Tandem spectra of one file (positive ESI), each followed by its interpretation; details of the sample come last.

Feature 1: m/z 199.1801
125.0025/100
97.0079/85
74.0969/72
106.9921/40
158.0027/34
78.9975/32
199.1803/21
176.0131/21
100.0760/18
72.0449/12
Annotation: C11H23N2O+; most likely C11H22N2O as [M+H]+. No structure assigned. Some main peaks are unassigned, so the spectrum may be mixed. RT = 6.1 min

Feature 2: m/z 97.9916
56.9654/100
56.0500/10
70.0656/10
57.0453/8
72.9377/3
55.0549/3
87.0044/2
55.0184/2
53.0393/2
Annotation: No formula scored well. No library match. RT = 6.1 min

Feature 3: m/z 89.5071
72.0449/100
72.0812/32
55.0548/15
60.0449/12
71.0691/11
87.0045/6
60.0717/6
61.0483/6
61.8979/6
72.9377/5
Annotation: No formula scored well. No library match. RT = 6.1 min

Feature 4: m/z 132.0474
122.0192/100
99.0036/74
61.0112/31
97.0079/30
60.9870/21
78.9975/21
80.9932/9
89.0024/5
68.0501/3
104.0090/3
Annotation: Best ion formula, uncertain: C5H10NOS+. Some main peaks are unassigned, so the spectrum may be mixed. RT = 6.1 min

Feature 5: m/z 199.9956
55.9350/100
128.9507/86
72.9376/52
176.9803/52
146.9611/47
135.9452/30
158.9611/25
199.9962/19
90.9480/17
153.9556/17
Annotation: Reads as inorganic or metal-containing ion. RT = 6.1 min

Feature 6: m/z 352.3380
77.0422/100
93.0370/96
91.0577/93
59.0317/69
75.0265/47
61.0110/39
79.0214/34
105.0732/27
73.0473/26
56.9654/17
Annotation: No formula scored well. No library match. RT = 6.1 min

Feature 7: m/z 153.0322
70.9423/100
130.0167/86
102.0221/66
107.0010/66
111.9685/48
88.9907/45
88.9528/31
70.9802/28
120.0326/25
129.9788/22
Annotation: No formula scored well. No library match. RT = 6.1 min

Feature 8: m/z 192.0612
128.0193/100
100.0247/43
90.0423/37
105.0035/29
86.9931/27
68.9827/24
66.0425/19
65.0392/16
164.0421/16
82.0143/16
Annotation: Small ions: 65.0392 C5H5+. No formula scored well. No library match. RT = 6.1 min

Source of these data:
Source: Arabidopsis thaliana
Instrument: Q Exactive
Preparation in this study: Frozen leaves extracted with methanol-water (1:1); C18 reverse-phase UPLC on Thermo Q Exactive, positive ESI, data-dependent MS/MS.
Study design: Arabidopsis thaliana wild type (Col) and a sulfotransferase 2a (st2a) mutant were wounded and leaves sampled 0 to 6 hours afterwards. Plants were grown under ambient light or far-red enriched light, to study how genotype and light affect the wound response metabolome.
Sample metadata: setting: far-red enriched light; material: leaves; extract: methanol-water (1:1); genotype: wild type (Col); treatment: wounding; method: C18 reverse phase, positive ESI, Q Exactive; time: 6 h after wounding
Data set: Athaliana WT mutant 0-6h positive mode
